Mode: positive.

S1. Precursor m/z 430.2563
84.045 [32], 102.055 [26] (C4H8NO2+), 105.070 [22] (C8H9+), 152.034 [43] (C7H6NO3+), 159.116 [30] (C12H15+), 161.132 [25] (C12H17+), 166.086 [23] (C9H12NO2+), 170.044 [36] (C7H8NO4+), 173.132 [47] (C13H17+), 188.055 [100] (C7H10NO5+), 201.163 [27] (C15H21+), 210.112 [62] (C11H16NO3+), 213.163 [25] (C16H21+), 214.107 [51] (C10H16NO4+), 227.179 [25] (C17H23+), 229.195 [39] (C17H25+), 336.195 [23] (C22H26NO2+ (C3H10O3 lost)), 370.237 [39] (C23H32NO3+ (C2H4O2 lost)), 380.221 [47] (C24H30NO3+ (CH6O2 lost)), 398.232 [58] (C24H32NO4+ (CH4O lost)), 402.226 [36] (C23H32NO5+ (C2H4 lost)), 412.285 [37]
Annotation?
C25H36NO5+; most likely C25H35NO5 as [M+H]+. No structure assigned. Estimated probability 0.90. Elutes at 5.7 min.

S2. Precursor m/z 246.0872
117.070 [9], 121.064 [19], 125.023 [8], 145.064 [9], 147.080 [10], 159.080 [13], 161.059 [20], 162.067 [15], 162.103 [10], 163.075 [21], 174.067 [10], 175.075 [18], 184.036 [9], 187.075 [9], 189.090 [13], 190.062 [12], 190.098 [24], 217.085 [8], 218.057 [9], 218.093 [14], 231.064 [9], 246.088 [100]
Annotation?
Probably not a sample metabolite as such: calcium adduct ion, CaC8H18N2O4+. Estimated probability 0.54. Elutes at 5.7 min.

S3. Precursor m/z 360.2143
71.049 [3] (C4H7O+), 81.070 [1] (C6H9+), 93.070 [2] (C7H9+), 107.085 [2] (C8H11+), 135.117 [3] (C10H15+), 142.050 [2] (C6H8NO3+), 149.132 [2] (C11H17+), 168.029 [1] (C7H6NO4+), 170.044 [2] (C7H8NO4+), 182.081 [1] (C9H12NO3+), 186.039 [3], 192.065 [2] (C10H10NO3+), 201.127 [1] (C14H17O+), 219.137 [2] (C14H19O2+), 288.158 [2] (C17H22NO3+ (C4H8O lost)), 301.142 [2] (C18H21O4+ (C3H9N lost)), 305.125 [2], 319.153 [5], 332.221 [27] (C20H30NO3+ (CO lost)), 333.224 [4], 342.205 [3] (C21H28NO3+ (H2O lost)), 360.217 [100] (C21H30NO4+ precursor)
What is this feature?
Ion formula probably C21H30NO4+. Estimated probability 0.72. Elutes at 5.6 min.

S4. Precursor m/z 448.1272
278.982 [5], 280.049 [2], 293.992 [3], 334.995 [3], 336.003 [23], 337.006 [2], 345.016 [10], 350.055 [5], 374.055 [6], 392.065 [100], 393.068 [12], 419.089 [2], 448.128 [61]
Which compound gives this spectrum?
Likely metal adduct ion. Estimated probability 0.50. Elutes at 5.6 min.

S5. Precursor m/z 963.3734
336.003 [6], 345.016 [2], 374.055 [2], 392.065 [65] (C23H13NaO5+•), 393.068 [6], 448.128 [100] (C27H21NaO5+•), 449.131 [11], 525.180 [4], 569.169 [12], 570.173 [2]
Best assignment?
Ion formula probably C52H60NaO16+. This ion alone may not settle the call. Estimated probability 0.66. Elutes at 5.7 min.

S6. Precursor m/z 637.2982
179.033 [3], 197.044 [3], 246.088 [4], 257.153 [4] (C17H21O2+), 301.143 [30] (C18H21O4+), 302.146 [4], 319.153 [100] (C18H23O5+), 320.156 [11], 336.156 [2]
Identity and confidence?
C36H45O10+; most likely C18H22O5 as [2M+H]+. No structure assigned. This ion alone may not settle the call. Estimated probability 0.72. Elutes at 5.6 min.

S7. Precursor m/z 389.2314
105.070 [19] (C8H9+), 107.085 [20] (C8H11+), 109.101 [100] (C8H13+), 138.055 [34], 145.101 [21] (C11H13+), 147.116 [26] (C11H15+), 152.070 [76], 164.070 [26], 170.081 [66], 173.132 [25] (C13H17+), 180.065 [23], 182.081 [45], 189.163 [24] (C14H21+), 199.148 [28] (C15H19+), 200.091 [21], 289.143 [55] (C17H21O4+), 290.146 [23], 311.200 [24] (C21H27O2+ (C2H6O3 lost)), 329.210 [67] (C21H29O3+ (C2H4O2 lost)), 342.205 [32], 344.221 [31], 372.217 [26]
What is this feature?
C23H33O5+; most likely C23H32O5 as [M+H]+. No structure assigned. Class: Prenol lipids. A better scan would help confirm this. Estimated probability 0.83. Elutes at 5.6 min.
Candidates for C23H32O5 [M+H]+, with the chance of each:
  Tricycloalternarene b, CC(=O)OCC(C)=CCCC(C)C1=CCC2(C)OC3=C(CC12)C(=O)C(O)CC3: 0.10
  CC(=O)OC(C)(C)C=CCC(C)C1=CCC2(C)OC3=C(CC12)C(=O)C(O)CC3 (in silico): 0.04
  CC(=O)OCC(C)=CCCC(C)C1=CCC2(C)OC3=C(CC12)C(=O)CCC3O (in silico): 0.03
  not listed: 0.83

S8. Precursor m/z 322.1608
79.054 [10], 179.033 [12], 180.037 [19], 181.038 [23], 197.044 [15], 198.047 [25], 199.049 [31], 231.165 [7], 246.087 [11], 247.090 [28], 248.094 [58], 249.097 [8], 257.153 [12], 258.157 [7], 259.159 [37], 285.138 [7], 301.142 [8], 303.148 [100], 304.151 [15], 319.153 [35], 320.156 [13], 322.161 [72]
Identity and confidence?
Low-mass fragments fit 79.054 C6H7+. Formula: undetermined. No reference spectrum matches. Elutes at 5.7 min.

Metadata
Organism: Alternaria
Acquired on: Q Exactive
Study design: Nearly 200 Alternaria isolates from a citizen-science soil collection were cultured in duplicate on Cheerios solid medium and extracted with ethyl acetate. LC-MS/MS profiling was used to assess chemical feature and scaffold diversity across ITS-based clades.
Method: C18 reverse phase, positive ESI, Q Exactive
Material: fungal culture extract
Time: 3 weeks
Extract: ethyl acetate
Study: Chemical and Genetic Fungal Diversity
Tags: LCMS, ALTERNARIA
